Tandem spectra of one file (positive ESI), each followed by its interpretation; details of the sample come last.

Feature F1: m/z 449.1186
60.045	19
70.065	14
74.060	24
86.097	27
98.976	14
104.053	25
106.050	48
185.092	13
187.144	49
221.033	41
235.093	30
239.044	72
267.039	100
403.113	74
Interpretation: Precursor loses CH2O2 to 403.113. Formula: undetermined. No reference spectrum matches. Eluted at 0.6 min.

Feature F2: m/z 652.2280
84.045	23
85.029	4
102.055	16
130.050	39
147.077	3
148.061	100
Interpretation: Formula: undetermined. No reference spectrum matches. Eluted at 0.7 min.

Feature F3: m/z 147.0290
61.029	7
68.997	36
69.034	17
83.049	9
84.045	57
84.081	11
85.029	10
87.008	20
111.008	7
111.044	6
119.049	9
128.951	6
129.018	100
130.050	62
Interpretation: Precursor loses H2O to 129.018, C2H4O2 to 87.008. Formula: undetermined. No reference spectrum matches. Eluted at 0.9 min.

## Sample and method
Mass spectrometer: Q Exactive
Study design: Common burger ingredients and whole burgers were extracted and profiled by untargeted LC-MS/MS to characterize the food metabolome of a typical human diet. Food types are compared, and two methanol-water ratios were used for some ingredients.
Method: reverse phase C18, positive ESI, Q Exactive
Extract: methanol-water 1:1
Material: Burger
Dataset: Burger ingredients common human diet
Tags: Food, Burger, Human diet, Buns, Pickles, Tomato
